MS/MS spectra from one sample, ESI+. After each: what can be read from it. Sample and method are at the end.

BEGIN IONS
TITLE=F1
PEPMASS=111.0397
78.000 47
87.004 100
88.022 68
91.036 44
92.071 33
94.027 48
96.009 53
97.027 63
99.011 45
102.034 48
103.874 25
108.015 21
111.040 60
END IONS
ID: Unknown. Elutes at 3.0 min.

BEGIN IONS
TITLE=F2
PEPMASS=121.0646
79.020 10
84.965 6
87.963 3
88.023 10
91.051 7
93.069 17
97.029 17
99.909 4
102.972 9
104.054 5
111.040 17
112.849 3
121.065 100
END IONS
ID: The ion is C8H9O+. This scan alone may not settle the call. Elutes at 2.9 min.

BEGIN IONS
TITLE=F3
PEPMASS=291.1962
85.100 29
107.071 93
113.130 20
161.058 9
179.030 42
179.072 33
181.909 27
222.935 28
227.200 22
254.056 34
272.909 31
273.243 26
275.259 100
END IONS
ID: Ion formula probably C18H27O3+. This scan alone may not settle the call. Some main peaks are unassigned, so the spectrum may be mixed. Elutes at 2.4 min.

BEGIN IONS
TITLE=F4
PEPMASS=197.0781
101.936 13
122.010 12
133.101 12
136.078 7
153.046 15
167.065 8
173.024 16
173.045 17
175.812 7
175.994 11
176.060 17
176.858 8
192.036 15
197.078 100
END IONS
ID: Ion formula probably C8H14NaO4+. Another ion of the same compound would help confirm this. Some main peaks are unassigned, so the spectrum may be mixed. Elutes at 2.9 min.

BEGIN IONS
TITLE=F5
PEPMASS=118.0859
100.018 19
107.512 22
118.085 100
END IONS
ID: Ion formula probably C5H12NO2+. This scan alone may not settle the call. Elutes at 3.8 min.

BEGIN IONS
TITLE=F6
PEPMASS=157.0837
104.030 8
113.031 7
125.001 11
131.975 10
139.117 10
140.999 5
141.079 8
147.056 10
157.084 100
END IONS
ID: Ion formula probably C6H14NaO3+. Another ion of the same compound would help confirm this. Elutes at 3.7 min.

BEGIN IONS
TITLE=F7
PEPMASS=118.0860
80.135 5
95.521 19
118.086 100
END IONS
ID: Ion formula probably C5H12NO2+. This scan alone may not settle the call. Elutes at 3.1 min.

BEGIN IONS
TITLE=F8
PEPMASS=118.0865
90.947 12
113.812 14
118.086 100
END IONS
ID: Ion formula probably C5H12NO2+. This scan alone may not settle the call. Elutes at 3.4 min.

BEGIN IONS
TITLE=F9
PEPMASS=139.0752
91.053 10 C7H7+
93.067 25
93.857 12
94.036 2
95.048 59 C6H7O+
96.056 9
100.094 13
102.978 9
103.054 10 C8H7+
104.058 13
107.038 17
121.039 12
121.066 100 C8H9O+
122.065 29
139.076 41 precursor
END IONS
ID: C8H11O2+; most likely C8H10O2 as [M+H]+. No structure assigned. This scan alone may not settle the call. Estimated probability 0.80. Elutes at 2.9 min.
Structure candidates for C8H10O2 [M+H]+, most likely first: Anisyl alcohol, COc1ccc(CO)cc1: 0.10; not listed: 0.90

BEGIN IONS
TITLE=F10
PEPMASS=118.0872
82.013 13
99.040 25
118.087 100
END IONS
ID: Ion formula probably C5H12NO2+. This scan alone may not settle the call. Elutes at 2.7 min.

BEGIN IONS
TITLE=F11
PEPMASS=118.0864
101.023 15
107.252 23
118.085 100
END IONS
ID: Ion formula probably C5H12NO2+. This scan alone may not settle the call. Elutes at 3.7 min.

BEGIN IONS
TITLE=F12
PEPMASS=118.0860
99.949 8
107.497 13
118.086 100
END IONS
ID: Ion formula probably C5H12NO2+. This scan alone may not settle the call. Elutes at 3.9 min.

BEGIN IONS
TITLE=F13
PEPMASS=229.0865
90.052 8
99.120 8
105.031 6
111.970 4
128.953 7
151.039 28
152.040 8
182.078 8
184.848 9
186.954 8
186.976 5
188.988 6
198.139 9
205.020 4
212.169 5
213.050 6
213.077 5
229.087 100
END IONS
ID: C14H13O3+; most likely C14H12O3 as [M+H]+. No structure assigned. Elutes at 2.6 min.

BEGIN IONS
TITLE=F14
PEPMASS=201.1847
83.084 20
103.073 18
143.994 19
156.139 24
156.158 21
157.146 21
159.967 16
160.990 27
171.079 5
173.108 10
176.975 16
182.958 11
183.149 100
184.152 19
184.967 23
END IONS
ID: Ion formula probably C12H25O2+. This scan alone may not settle the call. Some main peaks are unassigned, so the spectrum may be mixed. Elutes at 3.4 min.

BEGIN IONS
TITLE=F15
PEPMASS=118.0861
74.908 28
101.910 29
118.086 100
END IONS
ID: The ion is C5H12NO2+. This scan alone may not settle the call. Elutes at 2.7 min.

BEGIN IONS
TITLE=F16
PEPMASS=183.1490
85.064 6 C5H9O+
89.937 4
97.968 4
121.959 4
123.079 4 C8H11O+
139.131 5
147.949 4
148.976 3
156.089 5
156.138 100 C9H18NO+
156.176 5
157.069 3
157.143 13
157.995 4
159.968 7
177.975 4
179.171 5
183.149 98 precursor
END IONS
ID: C10H19N2O+; most likely C10H18N2O as [M+H]+. No structure assigned. This scan alone may not settle the call. Estimated probability 0.91. Elutes at 3.4 min.

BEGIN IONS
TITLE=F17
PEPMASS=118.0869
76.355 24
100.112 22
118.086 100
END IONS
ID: Ion formula probably C5H12NO2+. This scan alone may not settle the call. Elutes at 2.8 min.

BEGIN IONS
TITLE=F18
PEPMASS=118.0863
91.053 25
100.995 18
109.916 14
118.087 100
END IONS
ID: Ion formula probably C5H12NO2+. Elutes at 3.4 min.

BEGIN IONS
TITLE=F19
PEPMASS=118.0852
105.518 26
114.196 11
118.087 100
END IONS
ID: The ion is C5H12NO2+. This scan alone may not settle the call. Elutes at 2.7 min.

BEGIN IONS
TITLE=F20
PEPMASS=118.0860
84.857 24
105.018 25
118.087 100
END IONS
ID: Ion formula probably C5H12NO2+. This scan alone may not settle the call. Elutes at 3.2 min.

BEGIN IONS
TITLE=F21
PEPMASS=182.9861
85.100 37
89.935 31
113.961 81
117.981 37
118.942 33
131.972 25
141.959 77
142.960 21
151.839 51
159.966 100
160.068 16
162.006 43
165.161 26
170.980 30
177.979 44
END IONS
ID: Likely inorganic or metal-containing ion. This scan alone may not settle the call. Estimated probability 0.70. Elutes at 2.2 min.

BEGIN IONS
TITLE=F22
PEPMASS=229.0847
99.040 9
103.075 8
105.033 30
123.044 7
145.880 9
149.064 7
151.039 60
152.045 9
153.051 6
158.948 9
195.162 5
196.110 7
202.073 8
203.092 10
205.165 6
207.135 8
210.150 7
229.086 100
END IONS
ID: Ion formula probably C14H13O3+. Elutes at 3.8 min.

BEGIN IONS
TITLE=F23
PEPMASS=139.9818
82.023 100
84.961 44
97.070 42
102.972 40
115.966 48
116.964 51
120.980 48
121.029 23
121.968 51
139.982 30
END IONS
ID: Likely inorganic or metal-containing ion. Estimated probability 0.80. Elutes at 2.5 min.

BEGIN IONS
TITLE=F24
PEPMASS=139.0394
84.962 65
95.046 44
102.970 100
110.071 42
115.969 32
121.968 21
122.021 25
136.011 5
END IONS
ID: Ion formula probably C7H7O3+. This scan alone may not settle the call. Some main peaks are unassigned, so the spectrum may be mixed. Elutes at 3.8 min.

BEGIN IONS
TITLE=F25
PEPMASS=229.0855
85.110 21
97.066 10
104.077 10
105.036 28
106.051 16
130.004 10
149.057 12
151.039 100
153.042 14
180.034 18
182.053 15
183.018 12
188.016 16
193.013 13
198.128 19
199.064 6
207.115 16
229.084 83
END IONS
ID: Ion formula probably C14H13O3+. Elutes at 3.2 min.

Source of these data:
Source given for the study: Homo sapiens
Acquired on: maXis
Study design: Personal beauty products brought in by volunteers were analysed by LC-MS/MS to catalogue ingredients that later appear on skin. The products were sampled before the study (T0) and when volunteers returned to their normal routine (weeks 7-9). Each run is one product from one volunteer.
Method: UPLC-Q-TOF maXis positive mode
Material: personal beauty product
Data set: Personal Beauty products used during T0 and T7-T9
